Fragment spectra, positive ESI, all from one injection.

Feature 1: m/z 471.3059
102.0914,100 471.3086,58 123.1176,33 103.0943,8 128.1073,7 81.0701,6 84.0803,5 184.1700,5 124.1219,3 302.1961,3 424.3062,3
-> C24H43N2O7+; most likely C24H42N2O7 as [M+H]+. No structure assigned. Confidence 0.79. Retention time: 278 s.
Assigned peaks: 81.0701 C6H9+; 84.0803 C5H10N+; 102.0914 C5H12NO+; 123.1176 C9H15+; 128.1073 C7H14NO+; 184.1700 C11H22NO+; 471.3086 C24H43N2O7+ (precursor)

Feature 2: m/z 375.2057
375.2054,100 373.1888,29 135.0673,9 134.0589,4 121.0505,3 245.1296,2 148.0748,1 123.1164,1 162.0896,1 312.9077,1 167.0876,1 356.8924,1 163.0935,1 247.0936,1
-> Best ion formula, uncertain: C24H27N2O2+. A better scan would help confirm this. Retention time: 281 s.

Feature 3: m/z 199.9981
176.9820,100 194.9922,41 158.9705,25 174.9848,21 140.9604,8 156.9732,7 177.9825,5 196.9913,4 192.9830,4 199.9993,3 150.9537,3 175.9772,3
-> Likely inorganic or metal-containing ion. Confidence 0.80. Retention time: 291 s.

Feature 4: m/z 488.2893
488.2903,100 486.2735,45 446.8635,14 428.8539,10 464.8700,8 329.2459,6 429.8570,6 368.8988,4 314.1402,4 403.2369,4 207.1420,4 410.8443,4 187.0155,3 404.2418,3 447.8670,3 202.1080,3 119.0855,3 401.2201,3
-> Best ion formula, uncertain: C28H39N3NaO3+. A better scan would help confirm this. Retention time: 292 s.

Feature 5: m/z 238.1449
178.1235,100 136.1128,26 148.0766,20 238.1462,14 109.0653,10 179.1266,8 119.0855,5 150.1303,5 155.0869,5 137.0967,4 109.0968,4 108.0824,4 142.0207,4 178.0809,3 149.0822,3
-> C13H20NO3+; most likely C13H19NO3 as [M+H]+. No structure assigned. Confidence 0.85. Retention time: 295 s.
Assigned peaks: 109.0653 C7H9O+; 119.0855 C9H11+; 136.1128 C9H14N+; 148.0766 C9H10NO+ (loss of C4H10O2); 155.0869 C12H11+ (loss of CH9NO3); 178.1235 C11H16NO+ (loss of C2H4O2); 238.1462 C13H20NO3+ (precursor)

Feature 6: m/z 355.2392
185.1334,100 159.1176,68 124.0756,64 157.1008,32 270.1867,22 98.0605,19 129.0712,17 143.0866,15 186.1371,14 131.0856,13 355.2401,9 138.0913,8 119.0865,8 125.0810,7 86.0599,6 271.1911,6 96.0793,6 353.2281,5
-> Best ion formula, uncertain: C22H31N2O2+. Confidence 0.77. Retention time: 304 s.
Assigned peaks: 86.0599 C4H8NO+; 98.0605 C5H8NO+; 119.0865 C9H11+; 124.0756 C7H10NO+; 129.0712 C10H9+; 131.0856 C10H11+; 138.0913 C8H12NO+; 143.0866 C11H11+; 157.1008 C12H13+; 159.1176 C12H15+; 185.1334 C14H17+; 270.1867 C18H24NO+ (loss of C4H7NO); 355.2401 C22H31N2O2+ (precursor)

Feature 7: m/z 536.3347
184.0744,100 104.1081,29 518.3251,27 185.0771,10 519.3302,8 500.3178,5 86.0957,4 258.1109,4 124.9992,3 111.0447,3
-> C26H51NO8P+; most likely C26H50NO8P as [M+H]+. No structure assigned. Likely class: Glycerophospholipids. Confidence 0.80. Retention time: 311 s.
Assigned peaks: 104.1081 C5H14NO+; 184.0744 C5H15NO4P+; 500.3178 C26H47NO6P+ (loss of 2 H2O); 518.3251 C26H49NO7P+ (loss of H2O)

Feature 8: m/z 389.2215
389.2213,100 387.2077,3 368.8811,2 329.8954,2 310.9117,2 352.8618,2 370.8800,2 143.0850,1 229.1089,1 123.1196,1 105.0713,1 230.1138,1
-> Best ion formula, uncertain: C23H30N2NaO2+. A better scan would help confirm this. Retention time: 319 s.

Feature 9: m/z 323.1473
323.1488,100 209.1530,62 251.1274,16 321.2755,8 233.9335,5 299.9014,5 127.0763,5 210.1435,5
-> Best ion formula, uncertain: C15H24NaO6+. Confidence 0.56. Retention time: 325 s.
Assigned peaks: 127.0763 C7H11O2+; 323.1488 C15H24NaO6+ (precursor)
Ranked candidates for C15H24O6 [M+Na]+: 2-[2-(2-prop-2-enoyloxypropoxy)propoxy]propyl prop-2-enoate, C=CC(=O)OCC(C)OCC(C)OCC(C)OC(=O)C=C 14%; other 86%

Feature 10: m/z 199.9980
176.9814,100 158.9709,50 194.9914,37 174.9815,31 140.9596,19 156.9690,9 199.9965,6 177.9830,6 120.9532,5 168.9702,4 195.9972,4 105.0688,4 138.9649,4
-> Likely inorganic or metal-containing ion. Confidence 0.80. Retention time: 329 s.

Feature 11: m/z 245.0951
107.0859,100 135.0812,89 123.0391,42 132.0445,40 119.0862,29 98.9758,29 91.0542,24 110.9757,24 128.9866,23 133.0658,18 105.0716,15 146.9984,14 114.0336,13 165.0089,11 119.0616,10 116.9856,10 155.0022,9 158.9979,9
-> Small ions: 119.0862 C9H11+, 107.0859 C8H11+. Retention time: 342 s.

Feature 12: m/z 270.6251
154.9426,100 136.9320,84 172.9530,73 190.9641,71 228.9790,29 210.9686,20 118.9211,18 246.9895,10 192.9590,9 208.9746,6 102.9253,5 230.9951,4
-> Likely inorganic or metal-containing ion. Confidence 0.80. Retention time: 371 s.

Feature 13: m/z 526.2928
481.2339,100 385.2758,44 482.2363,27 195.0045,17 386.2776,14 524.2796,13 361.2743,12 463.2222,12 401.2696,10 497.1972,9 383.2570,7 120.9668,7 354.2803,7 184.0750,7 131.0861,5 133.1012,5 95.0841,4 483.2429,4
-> Ion formula C27H45NO7P+; adduct and structure open. Likely class: Glycerophospholipids. A better scan would help confirm this. Confidence 0.97. Retention time: 372 s.
Assigned peaks: 131.0861 C10H11+; 133.1012 C10H13+; 195.0045 C5H8O6P+; 361.2743 C23H37O3+; 385.2758 C25H37O3+; 463.2222 C25H36O6P+ (loss of C2H9NO); 481.2339 C25H38O7P+ (loss of C2H7N)

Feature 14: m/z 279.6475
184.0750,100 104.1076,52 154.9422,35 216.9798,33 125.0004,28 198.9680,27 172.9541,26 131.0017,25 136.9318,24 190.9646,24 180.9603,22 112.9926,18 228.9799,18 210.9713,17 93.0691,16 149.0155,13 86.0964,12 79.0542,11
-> No confident match or formula. Retention time: 373 s.

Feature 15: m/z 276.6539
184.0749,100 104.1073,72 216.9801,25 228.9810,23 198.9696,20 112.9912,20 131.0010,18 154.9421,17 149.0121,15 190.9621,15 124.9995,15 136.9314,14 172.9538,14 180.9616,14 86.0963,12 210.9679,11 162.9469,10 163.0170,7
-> Likely inorganic or metal-containing ion. A better scan would help confirm this. Confidence 0.51. Retention time: 384 s.

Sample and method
Source: Mus musculus
Mass spectrometer: impact
Preparation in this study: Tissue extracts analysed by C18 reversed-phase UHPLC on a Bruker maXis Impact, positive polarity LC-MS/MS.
Material: uterus
Method: C18 RP-UHPLC positive maXis Impact
Treatment: Trichomonas colonization
